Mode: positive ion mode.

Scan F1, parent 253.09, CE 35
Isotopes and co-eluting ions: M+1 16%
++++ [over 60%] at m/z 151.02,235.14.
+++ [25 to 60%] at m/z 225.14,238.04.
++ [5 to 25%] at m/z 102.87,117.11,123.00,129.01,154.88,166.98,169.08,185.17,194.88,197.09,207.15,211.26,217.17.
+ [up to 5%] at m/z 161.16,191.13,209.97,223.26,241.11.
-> Best ion formula, uncertain: C16H13O3+. A better scan would help confirm this. Elutes at 77.3 min.

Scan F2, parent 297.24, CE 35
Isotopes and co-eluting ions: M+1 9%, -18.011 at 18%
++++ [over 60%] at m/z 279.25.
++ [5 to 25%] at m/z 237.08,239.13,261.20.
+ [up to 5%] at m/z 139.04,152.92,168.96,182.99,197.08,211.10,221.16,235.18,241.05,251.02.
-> Best ion formula, uncertain: C18H33O3+. A better scan would help confirm this. Elutes at 76.8 min.

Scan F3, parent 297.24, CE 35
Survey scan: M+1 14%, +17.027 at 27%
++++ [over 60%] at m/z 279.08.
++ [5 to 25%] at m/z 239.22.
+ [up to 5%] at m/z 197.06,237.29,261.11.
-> Best ion formula, uncertain: C18H33O3+. A better scan would help confirm this. Elutes at 71.6 min.

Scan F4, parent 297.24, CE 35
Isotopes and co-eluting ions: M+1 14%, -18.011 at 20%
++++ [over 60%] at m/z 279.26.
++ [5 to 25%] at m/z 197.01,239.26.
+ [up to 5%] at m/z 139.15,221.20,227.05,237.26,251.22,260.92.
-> Best ion formula, uncertain: C18H33O3+. A better scan would help confirm this. Elutes at 76.4 min.

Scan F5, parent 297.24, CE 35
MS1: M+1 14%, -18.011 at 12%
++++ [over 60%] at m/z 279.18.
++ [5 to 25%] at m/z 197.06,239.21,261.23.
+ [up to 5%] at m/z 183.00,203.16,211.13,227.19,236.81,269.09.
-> Best ion formula, uncertain: C18H33O3+. This ion alone may not settle the call. Elutes at 77.6 min.

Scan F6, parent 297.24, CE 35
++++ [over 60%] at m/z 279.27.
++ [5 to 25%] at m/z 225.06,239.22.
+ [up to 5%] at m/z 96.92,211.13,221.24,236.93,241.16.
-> Best ion formula, uncertain: C18H33O3+. A better scan would help confirm this. Elutes at 72.6 min.

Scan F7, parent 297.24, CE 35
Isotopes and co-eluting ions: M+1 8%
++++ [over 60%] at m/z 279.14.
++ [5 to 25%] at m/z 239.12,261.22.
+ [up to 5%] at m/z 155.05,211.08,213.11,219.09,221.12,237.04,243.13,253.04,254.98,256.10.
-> Best ion formula, uncertain: C18H33O3+. A better scan would help confirm this. Elutes at 76.4 min.

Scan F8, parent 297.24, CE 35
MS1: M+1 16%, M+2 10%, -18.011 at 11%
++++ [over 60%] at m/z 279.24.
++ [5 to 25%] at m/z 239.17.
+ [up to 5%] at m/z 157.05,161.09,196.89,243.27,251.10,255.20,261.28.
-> Best ion formula, uncertain: C18H33O3+. This ion alone may not settle the call. Elutes at 78.1 min.

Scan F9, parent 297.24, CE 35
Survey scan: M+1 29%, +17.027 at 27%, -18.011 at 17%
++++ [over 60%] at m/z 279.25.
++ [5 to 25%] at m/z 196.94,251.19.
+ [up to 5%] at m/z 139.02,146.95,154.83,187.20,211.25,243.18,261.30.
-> Best ion formula, uncertain: C18H33O3+. A better scan would help confirm this. Elutes at 76.9 min.

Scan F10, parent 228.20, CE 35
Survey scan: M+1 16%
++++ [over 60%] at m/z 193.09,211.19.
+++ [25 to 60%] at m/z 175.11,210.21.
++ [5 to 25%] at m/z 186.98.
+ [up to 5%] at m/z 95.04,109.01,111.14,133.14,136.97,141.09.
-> Best ion formula, uncertain: C13H26NO2+. A better scan would help confirm this. Elutes at 70.7 min.

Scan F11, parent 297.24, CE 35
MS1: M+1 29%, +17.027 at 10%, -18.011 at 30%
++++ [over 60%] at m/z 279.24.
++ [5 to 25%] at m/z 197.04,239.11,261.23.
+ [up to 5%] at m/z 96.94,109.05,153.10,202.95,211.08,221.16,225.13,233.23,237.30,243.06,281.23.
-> Best ion formula, uncertain: C18H33O3+. A better scan would help confirm this. Elutes at 75.2 min.

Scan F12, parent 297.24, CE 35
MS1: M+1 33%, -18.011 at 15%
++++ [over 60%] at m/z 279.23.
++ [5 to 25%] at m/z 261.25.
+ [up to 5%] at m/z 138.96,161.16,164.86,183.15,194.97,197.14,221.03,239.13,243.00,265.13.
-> Best ion formula, uncertain: C18H33O3+. This spectrum alone may not be enough to confirm it. Elutes at 73.7 min.

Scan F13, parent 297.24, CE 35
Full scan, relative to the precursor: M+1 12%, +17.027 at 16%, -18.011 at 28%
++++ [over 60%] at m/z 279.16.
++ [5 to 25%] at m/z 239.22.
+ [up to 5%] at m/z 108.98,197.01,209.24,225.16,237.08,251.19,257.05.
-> Best ion formula, uncertain: C18H33O3+. This ion alone may not settle the call. Elutes at 78.1 min.

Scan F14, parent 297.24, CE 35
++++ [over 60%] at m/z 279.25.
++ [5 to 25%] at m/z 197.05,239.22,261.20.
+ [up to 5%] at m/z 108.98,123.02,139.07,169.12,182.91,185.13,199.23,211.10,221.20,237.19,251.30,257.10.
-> Best ion formula, uncertain: C18H33O3+. A better scan would help confirm this. Elutes at 74.6 min.

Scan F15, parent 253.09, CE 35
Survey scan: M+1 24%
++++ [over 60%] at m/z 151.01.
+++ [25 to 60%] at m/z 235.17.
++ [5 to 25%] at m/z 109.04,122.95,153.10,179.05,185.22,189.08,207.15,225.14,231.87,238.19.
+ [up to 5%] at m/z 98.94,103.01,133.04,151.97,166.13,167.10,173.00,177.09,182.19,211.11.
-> Best ion formula, uncertain: C16H13O3+. A better scan would help confirm this. Elutes at 76.9 min.

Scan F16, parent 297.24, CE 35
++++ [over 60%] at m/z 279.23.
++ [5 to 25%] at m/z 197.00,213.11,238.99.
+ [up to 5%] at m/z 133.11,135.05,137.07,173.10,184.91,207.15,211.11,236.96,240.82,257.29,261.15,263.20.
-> Best ion formula, uncertain: C18H33O3+. Confidence 0.71. Elutes at 72.5 min.

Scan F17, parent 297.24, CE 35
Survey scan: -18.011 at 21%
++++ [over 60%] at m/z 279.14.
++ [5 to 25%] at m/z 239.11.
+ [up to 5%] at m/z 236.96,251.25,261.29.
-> Best ion formula, uncertain: C18H33O3+. A better scan would help confirm this. Elutes at 71.6 min.

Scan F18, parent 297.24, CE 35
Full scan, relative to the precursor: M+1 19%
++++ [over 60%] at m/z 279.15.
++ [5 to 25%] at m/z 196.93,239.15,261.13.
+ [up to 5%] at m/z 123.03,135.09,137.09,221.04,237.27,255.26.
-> Best ion formula, uncertain: C18H33O3+. A better scan would help confirm this. Elutes at 74.7 min.

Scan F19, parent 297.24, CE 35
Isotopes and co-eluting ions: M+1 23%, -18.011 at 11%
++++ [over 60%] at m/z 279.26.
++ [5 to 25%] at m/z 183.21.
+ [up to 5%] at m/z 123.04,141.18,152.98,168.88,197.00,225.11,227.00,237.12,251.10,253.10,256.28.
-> Best ion formula, uncertain: C18H33O3+. This ion alone may not settle the call. Elutes at 77.7 min.

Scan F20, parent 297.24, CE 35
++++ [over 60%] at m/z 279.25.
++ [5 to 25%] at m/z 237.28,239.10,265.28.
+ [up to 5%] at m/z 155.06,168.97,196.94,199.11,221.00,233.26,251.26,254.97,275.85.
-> Best ion formula, uncertain: C18H33O3+. A better scan would help confirm this. The spectrum may be mixed. Elutes at 73.8 min.

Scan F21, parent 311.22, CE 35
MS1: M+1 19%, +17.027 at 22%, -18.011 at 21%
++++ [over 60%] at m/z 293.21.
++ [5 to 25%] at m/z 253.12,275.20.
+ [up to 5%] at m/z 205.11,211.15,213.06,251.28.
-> Composition C18H31O4+; not identified further. A better scan would help confirm this. Elutes at 75.4 min.

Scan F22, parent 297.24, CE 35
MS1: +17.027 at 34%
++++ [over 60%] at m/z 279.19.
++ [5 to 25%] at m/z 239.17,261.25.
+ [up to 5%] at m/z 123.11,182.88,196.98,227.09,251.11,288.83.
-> Best ion formula, uncertain: C18H33O3+. A better scan would help confirm this. Elutes at 75.1 min.

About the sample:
Acquired on: LTQ-FT (Thermo Fisher Scientific)
Sample: blank or medium control
Project: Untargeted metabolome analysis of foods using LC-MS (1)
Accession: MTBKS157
